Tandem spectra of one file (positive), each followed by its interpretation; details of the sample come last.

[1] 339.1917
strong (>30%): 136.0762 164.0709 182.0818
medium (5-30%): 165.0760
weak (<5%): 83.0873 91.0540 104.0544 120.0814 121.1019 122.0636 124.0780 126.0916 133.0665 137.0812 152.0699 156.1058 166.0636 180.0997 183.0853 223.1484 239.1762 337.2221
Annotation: Candidate ion formulas, none certain: C17H27N2O5+, score 0.33. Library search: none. Retention time: 4.6 min.

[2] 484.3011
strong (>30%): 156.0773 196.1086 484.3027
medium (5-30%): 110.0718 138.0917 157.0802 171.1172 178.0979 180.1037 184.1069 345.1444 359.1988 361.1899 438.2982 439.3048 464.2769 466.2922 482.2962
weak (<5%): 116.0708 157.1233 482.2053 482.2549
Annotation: Neutral losses: CH2O2 to 438.2982. Small ions: 116.0708 C5H10NO2+. Candidate ion formulas, none certain: C24H42N3O7+, score 0.41. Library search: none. Retention time: 4.7 min.

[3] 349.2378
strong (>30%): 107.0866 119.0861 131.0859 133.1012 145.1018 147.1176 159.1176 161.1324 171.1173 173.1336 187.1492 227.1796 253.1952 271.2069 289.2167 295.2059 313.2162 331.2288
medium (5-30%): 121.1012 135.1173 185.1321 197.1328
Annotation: Tentatively CC(=O)C1(O)CCC2C3CCC4CC(O)CCC4(C)C3C(=O)CC21C (C21H32O4, [M+H]+). Likely class: Steroids and steroid derivatives. Retention time: 5.1 min.
Chance of each structure for C21H32O4 [M+H]+: CC(=O)C1(O)CCC2C3CCC4CC(O)CCC4(C)C3C(=O)CC21C (0.51) | CC(=O)C1(O)CCC2C3CC(=O)C4CC(O)CCC4(C)C3CCC21C (0.15) | CC12CCC(=O)CC1CCC1C2CCC2(C)C1CCC2(O)CC(=O)O (0.09) | not listed (0.25)
Peaks: 331.2288: C21H31O3+ | 313.2162: C21H29O2+ | 295.2059: C21H27O+ | 289.2167: C19H29O2+ | 271.2069: C19H27O+ | 253.1952: C19H25+ | 227.1796: C17H23+ | 187.1492: C14H19+ | 185.1321: C14H17+ | 173.1336: C13H17+ | 171.1173: C13H15+ | 161.1324: C12H17+ | 159.1176: C12H15+ | 147.1176: C11H15+ | 145.1018: C11H13+ | 135.1173: C10H15+ | 133.1012: C10H13+ | 131.0859: C10H11+ | 121.1012: C9H13+ | 119.0861: C9H11+ | 107.0866: C8H11+

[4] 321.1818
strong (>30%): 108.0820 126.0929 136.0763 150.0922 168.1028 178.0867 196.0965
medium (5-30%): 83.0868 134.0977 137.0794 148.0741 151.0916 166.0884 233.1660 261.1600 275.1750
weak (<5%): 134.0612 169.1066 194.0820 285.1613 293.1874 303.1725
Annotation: C17H25N2O4+; most likely C17H24N2O4 as [M+H]+. No structure assigned. A better scan would help confirm this. Retention time: 4.8 min.
Peaks: 293.1874: C16H25N2O3+ | 285.1613: C17H21N2O2+ | 275.1750: C16H23N2O2+ | 261.1600: C15H21N2O2+ | 233.1660: C14H21N2O+ | 196.0965: C10H14NO3+ | 194.0820: C10H12NO3+ | 178.0867: C10H12NO2+ | 168.1028: C9H14NO2+ | 166.0884: C9H12NO2+ | 150.0922: C9H12NO+ | 136.0763: C8H10NO+ | 134.0977: C9H12N+ | 126.0929: C7H12NO+ | 108.0820: C7H10N+ | 83.0868: C6H11+

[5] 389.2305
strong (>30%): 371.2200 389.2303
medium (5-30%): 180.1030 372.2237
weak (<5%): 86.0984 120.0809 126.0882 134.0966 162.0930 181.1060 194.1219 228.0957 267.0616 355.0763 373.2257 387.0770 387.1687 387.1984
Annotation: [M+Na]+ of C21H34O5, probably Arbaprostil, CCCCCC(C)(O)C=CC1C(O)CC(=O)C1CC=CCCCC(=O)O. Likely class: Fatty Acyls. Retention time: 4.5 min.
Chance of each structure for C21H34O5 [M+Na]+: Arbaprostil, CCCCCC(C)(O)C=CC1C(O)CC(=O)C1CC=CCCCC(=O)O (0.75) | not listed (0.25)
Peaks: 389.2303: C21H34NaO5+ (precursor) | 371.2200: C21H32NaO4+

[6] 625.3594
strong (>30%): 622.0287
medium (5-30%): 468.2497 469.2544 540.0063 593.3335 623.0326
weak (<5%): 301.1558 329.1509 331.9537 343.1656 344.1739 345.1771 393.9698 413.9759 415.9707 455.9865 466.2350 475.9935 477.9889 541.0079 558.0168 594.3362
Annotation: Ion formula C34H49N4O7+; adduct and structure open. A better scan would help confirm this. Some main peaks are unassigned, so the spectrum may be mixed. Retention time: 4.9 min.

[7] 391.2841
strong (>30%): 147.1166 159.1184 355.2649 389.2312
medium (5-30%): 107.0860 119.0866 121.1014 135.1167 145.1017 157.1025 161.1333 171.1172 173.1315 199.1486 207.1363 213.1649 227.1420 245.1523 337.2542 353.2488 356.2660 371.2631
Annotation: C24H39O4+; most likely C24H38O4 as [M+H]+. No structure assigned. Likely class: Steroids and steroid derivatives. Retention time: 5.4 min.
Chance of each structure: CC(CCC(=O)O)C1CCC2C3CC(=O)C4CC(O)CCC4(C)C3CCC12C as [M+H]+ (0.16) | 3beta,7beta-Dihydroxychol-5-en-24-oic Acid, CC(CCC(=O)O)C1CCC2C3C(O)C=C4CC(O)CCC4(C)C3CCC12C as [M+H]+ (0.06) | Muricholic acid, CC(CCC(=O)O)C1CCC2C3C(O)C(O)C4CC(O)CCC4(C)C3CCC12C as [M+H-H2O]+ (0.04) | 12alpha-hydroxy-3-oxo-5beta-cholan-24-oate, CC(CCC(=O)O)C1CCC2C3CCC4CC(=O)CCC4(C)C3CC(O)C12C as [M+H]+ (0.04) | not listed (0.70)
Peaks: 355.2649: C24H35O2+ | 337.2542: C24H33O+ | 213.1649: C16H21+ | 199.1486: C15H19+ | 171.1172: C13H15+ | 161.1333: C12H17+ | 159.1184: C12H15+ | 157.1025: C12H13+ | 147.1166: C11H15+ | 145.1017: C11H13+ | 135.1167: C10H15+ | 121.1014: C9H13+ | 119.0866: C9H11+ | 107.0860: C8H11+

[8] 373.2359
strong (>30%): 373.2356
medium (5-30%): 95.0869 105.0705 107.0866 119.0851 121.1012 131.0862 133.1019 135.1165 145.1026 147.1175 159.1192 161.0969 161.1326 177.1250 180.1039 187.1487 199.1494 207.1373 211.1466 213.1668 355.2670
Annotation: Best ion formula, uncertain: C21H34NaO4+. A better scan would help confirm this. Retention time: 5.1 min.
Chance of each structure for C21H34O4 [M+Na]+: Tetrahydrocorticosterone, CC12CC(O)C3C(CCC4CC(O)CCC43C)C1CCC2C(=O)CO (0.16) | not listed (0.84)
Peaks: 373.2356: C21H34NaO4+ (precursor) | 213.1668: C16H21+ | 199.1494: C15H19+ | 187.1487: C14H19+ | 177.1250: C10H18NaO+ | 161.1326: C12H17+ | 161.0969: C11H13O+ | 159.1192: C12H15+ | 147.1175: C11H15+ | 145.1026: C11H13+ | 133.1019: C10H13+ | 131.0862: C10H11+ | 121.1012: C9H13+ | 107.0866: C8H11+ | 105.0705: C8H9+ | 95.0869: C7H11+

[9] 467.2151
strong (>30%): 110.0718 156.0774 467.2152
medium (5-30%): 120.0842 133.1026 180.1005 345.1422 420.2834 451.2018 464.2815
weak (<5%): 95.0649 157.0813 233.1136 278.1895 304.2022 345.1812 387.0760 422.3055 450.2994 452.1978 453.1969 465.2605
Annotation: Tentatively JBIR-94, COc1cc(CCC(=O)NCCCCNC(=O)CCc2ccc(O)c(OC)c2)ccc1O (C24H32N2O6, [M+Na]+). Likely class: Phenols. Another ion of the same compound would help confirm this. Retention time: 4.6 min.
Peaks: 467.2152: C24H32N2NaO6+ (precursor) | 345.1422: C16H22N2NaO5+ | 180.1005: C8H15NNaO2+ | 133.1026: C10H13+

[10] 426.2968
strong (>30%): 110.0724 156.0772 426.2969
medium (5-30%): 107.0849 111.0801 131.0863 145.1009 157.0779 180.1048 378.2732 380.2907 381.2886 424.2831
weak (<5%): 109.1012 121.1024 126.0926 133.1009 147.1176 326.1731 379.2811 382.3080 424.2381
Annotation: Neutral losses: CH2O2 to 380.2907. Candidate ion formulas, none certain: C22H40N3O5+, score 0.69. If right, neutral C22H39N3O5, [M+H]+. Assuming C22H40N3O5+: fragments: 382.3080 C21H40N3O3+, 380.2907 C21H38N3O3+, 326.1731 C15H24N3O5+, 156.0772 C6H10N3O2+, 147.1176 C11H15+, 145.1009 C11H13+, 133.1009 C10H13+, 131.0863 C10H11+, 126.0926 C7H12NO+, 121.1024 C9H13+, 111.0801 C7H11O+, 110.0724 C5H8N3+, 109.1012 C8H13+, 107.0849 C8H11+. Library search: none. Retention time: 4.8 min.

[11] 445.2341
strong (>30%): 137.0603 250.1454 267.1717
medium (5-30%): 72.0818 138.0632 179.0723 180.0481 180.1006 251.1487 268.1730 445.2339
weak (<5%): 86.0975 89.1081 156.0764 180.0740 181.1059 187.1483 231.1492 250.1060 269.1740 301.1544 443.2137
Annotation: Tentatively JBIR-94, COc1cc(CCC(=O)NCCCCNC(=O)CCc2ccc(O)c(OC)c2)ccc1O (C24H32N2O6, [M+H]+). Retention time: 4.6 min.
Chance of each structure for C24H32N2O6 [M+H]+: JBIR-94, COc1cc(CCC(=O)NCCCCNC(=O)CCc2ccc(O)c(OC)c2)ccc1O (0.68) | not listed (0.32)
Peaks: 445.2339: C24H33N2O6+ (precursor) | 267.1717: C14H23N2O3+ | 250.1454: C14H20NO3+ | 179.0723: C10H11O3+ | 137.0603: C8H9O2+ | 72.0818: C4H10N+

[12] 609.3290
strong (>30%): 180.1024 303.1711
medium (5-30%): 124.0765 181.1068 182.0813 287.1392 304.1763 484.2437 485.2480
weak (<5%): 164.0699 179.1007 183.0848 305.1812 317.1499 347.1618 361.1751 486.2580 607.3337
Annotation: C33H45N4O7+; most likely C33H44N4O7 as [M+H]+. No structure assigned. Likely class: Tetrapyrroles and derivatives. Retention time: 5.3 min.
Chance of each structure for C33H44N4O7 [M+H]+: CCC1=C(C)C(Cc2[nH]c(Cc3[nH]c(CC4NC(=O)C(C)=C4CCO)c(C)c3CCC(=O)O)c(CCC(=O)O)c2C)NC1=O (0.30) | CC=C1C(=O)NC(Cc2[nH]c(Cc3[nH]c(=CC4NC(=O)C(C)C4CC)c(=CO)c3CCC(=O)O)c(CCC(=O)O)c2C)C1C (0.04) | CCC1C(=O)NC(Cc2[nH]c(Cc3[nH]c(C=C4NC(=O)C(C)C4CC)c(C)c3CCC(=O)O)c(CCC(=O)O)c2C)C1=CO (0.04) | not listed (0.62)
Peaks: 484.2437: C26H34N3O6+ | 303.1711: C17H23N2O3+ | 182.0813: C9H12NO3+ | 180.1024: C10H14NO2+ | 124.0765: C7H10NO+

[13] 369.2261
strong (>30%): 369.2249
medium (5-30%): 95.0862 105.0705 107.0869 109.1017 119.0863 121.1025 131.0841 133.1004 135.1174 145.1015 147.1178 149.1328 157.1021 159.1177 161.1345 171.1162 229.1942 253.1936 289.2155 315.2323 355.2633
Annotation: C18H34NaO6+; most likely C18H34O6 as [M+Na]+. No structure assigned. Another ion of the same compound would help confirm this. Retention time: 5.3 min.
Peaks: 289.2155: C17H30NaO2+ | 161.1345: C12H17+ | 159.1177: C12H15+ | 157.1021: C12H13+ | 149.1328: C11H17+ | 147.1178: C11H15+ | 145.1015: C11H13+ | 135.1174: C10H15+ | 121.1025: C9H13+ | 119.0863: C9H11+ | 109.1017: C8H13+ | 107.0869: C8H11+ | 105.0705: C8H9+ | 95.0862: C7H11+

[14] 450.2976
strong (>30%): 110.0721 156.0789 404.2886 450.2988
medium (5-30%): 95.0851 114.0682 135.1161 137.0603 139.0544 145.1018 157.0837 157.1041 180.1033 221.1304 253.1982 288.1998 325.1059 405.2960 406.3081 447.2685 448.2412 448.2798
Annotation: Best ion formula, uncertain: C24H40N3O5+. A better scan would help confirm this. Retention time: 5.0 min.
Peaks: 450.2988: C24H40N3O5+ (precursor) | 406.3081: C23H40N3O3+ | 288.1998: C18H26NO2+ | 253.1982: C19H25+ | 221.1304: C12H17N2O2+ | 180.1033: C10H14NO2+ | 145.1018: C11H13+ | 139.0544: C11H7+ | 137.0603: C8H9O2+ | 135.1161: C10H15+ | 110.0721: C5H8N3+ | 95.0851: C7H11+

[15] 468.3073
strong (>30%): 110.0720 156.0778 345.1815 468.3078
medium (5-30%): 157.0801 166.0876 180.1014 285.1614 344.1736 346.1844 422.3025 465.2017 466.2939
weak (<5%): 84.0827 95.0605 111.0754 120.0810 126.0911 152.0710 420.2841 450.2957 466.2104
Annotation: Best ion formula, uncertain: C24H42N3O6+. A better scan would help confirm this. Retention time: 4.7 min.
Chance of each structure for C24H41N3O6 [M+H]+: CCCCCCCCC1OOC(CCCCCCCC(=O)NC(Cc2cnc[nH]2)C(=O)O)O1 (in silico) (0.12) | not listed (0.88)
Peaks: 468.3078: C24H42N3O6+ (precursor) | 450.2957: C24H40N3O5+ | 422.3025: C23H40N3O4+ | 420.2841: C23H38N3O4+ | 180.1014: C10H14NO2+ | 166.0876: C9H12NO2+ | 156.0778: C6H10N3O2+ | 126.0911: C7H12NO+ | 110.0720: C5H8N3+ | 95.0605: C5H7N2+

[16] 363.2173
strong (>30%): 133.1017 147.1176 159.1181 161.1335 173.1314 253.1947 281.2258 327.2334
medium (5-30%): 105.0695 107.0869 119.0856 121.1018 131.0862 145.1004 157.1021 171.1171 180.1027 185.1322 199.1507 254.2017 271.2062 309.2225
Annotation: C21H31O5+; most likely C21H30O5 as [M+H]+. No structure assigned. A better scan would help confirm this. Retention time: 5.1 min.
Peaks: 271.2062: C19H27O+ | 253.1947: C19H25+ | 199.1507: C15H19+ | 185.1322: C14H17+ | 171.1171: C13H15+ | 161.1335: C12H17+ | 159.1181: C12H15+ | 157.1021: C12H13+ | 147.1176: C11H15+ | 145.1004: C11H13+ | 133.1017: C10H13+ | 131.0862: C10H11+ | 121.1018: C9H13+ | 119.0856: C9H11+ | 107.0869: C8H11+ | 105.0695: C8H9+

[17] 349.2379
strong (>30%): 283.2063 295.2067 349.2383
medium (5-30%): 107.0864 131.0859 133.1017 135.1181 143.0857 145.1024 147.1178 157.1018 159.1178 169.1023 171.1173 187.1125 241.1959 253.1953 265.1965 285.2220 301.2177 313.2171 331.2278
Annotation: [M+H]+ of C21H32O4; a weak lead is Alfadolone, CC12CC(=O)C3C(CCC4CC(O)CCC43C)C1CCC2C(=O)CO or something close to it. Retention time: 4.5 min.
Chance of each structure for C21H32O4 [M+H]+: Alfadolone, CC12CC(=O)C3C(CCC4CC(O)CCC43C)C1CCC2C(=O)CO (0.42) | CC(=O)C1(O)CCC2C3CCC4CC(O)CCC4(C)C3C(=O)CC21C (0.14) | CC12CCCCC1CCC1C2C2CC3(C(O)O2)C(C(=O)CO)CCC13 (0.09) | CC12CCC(O)CC1CCC1C2CCC2(C)C1CC1OC12C(=O)CO (0.04) | CC12CC3OC34C(CCC3CCCCC34C)C1CCC2(O)C(=O)CO (0.04) | not listed (0.27)
Peaks: 349.2383: C21H33O4+ (precursor) | 331.2278: C21H31O3+ | 313.2171: C21H29O2+ | 301.2177: C20H29O2+ | 295.2067: C21H27O+ | 285.2220: C20H29O+ | 283.2063: C20H27O+ | 265.1965: C20H25+ | 253.1953: C19H25+ | 241.1959: C18H25+ | 187.1125: C13H15O+ | 171.1173: C13H15+ | 169.1023: C13H13+ | 159.1178: C12H15+ | 157.1018: C12H13+ | 147.1178: C11H15+ | 145.1024: C11H13+ | 143.0857: C11H11+ | 135.1181: C10H15+ | 133.1017: C10H13+ | 131.0859: C10H11+ | 107.0864: C8H11+

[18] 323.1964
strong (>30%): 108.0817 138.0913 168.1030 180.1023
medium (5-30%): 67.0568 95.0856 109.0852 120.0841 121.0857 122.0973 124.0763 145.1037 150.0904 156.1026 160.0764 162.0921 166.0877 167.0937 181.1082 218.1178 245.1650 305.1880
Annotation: Best ion formula, uncertain: C17H27N2O4+. Retention time: 4.6 min.
Peaks: 305.1880: C17H25N2O3+ | 245.1650: C15H21N2O+ | 218.1178: C13H16NO2+ | 180.1023: C10H14NO2+ | 168.1030: C9H14NO2+ | 166.0877: C9H12NO2+ | 162.0921: C10H12NO+ | 160.0764: C10H10NO+ | 156.1026: C8H14NO2+ | 138.0913: C8H12NO+ | 124.0763: C7H10NO+ | 122.0973: C8H12N+ | 121.0857: C5H13O3+ | 108.0817: C7H10N+ | 95.0856: C7H11+

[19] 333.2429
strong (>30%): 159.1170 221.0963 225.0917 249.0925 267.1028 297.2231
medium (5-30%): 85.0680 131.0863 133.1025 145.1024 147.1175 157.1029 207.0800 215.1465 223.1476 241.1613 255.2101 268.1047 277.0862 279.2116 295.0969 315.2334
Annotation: C21H33O3+; most likely C21H32O3 as [M+H]+. No structure assigned. Some main peaks are unassigned, so the spectrum may be mixed. Retention time: 4.5 min.

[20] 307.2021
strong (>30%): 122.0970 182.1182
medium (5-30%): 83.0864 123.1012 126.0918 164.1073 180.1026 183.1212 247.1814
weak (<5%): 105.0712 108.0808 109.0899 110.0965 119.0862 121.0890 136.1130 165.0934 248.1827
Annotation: Best ion formula, uncertain: C17H27N2O3+. Retention time: 5.1 min.
Peaks: 247.1814: C15H23N2O+ | 182.1182: C10H16NO2+ | 180.1026: C10H14NO2+ | 164.1073: C10H14NO+ | 136.1130: C9H14N+ | 126.0918: C7H12NO+ | 122.0970: C8H12N+ | 83.0864: C6H11+

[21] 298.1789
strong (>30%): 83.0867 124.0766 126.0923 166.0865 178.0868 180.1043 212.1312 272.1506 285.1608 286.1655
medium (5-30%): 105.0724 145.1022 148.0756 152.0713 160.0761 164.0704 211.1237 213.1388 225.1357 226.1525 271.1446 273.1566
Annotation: Small ions: 145.1022 C11H13+, 83.0867 C6H11+. No confident formula. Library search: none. Retention time: 4.9 min.

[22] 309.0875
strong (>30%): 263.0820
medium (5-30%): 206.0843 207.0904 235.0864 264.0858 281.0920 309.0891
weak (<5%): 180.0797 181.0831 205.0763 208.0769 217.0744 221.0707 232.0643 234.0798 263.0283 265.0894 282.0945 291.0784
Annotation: [M+H]+ of C17H12N2O4, probably Flazin, O=C(O)c1cc2c([nH]c3ccccc32)c(-c2ccc(CO)o2)n1. Likely class: Harmala alkaloids. Retention time: 4.9 min.
Chance of each structure for C17H12N2O4 [M+H]+: Flazin, O=C(O)c1cc2c([nH]c3ccccc32)c(-c2ccc(CO)o2)n1 (0.81) | not listed (0.19)
Peaks: 309.0891: C17H13N2O4+ (precursor) | 281.0920: C16H13N2O3+ | 263.0820: C16H11N2O2+ | 235.0864: C15H11N2O+ | 205.0763: C14H9N2+

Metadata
Sample origin: Rattus norvegicus
Mass spectrometer: impact
Sample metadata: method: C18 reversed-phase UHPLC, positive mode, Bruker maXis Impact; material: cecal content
Keywords: GNPS, Metabolomics
Repository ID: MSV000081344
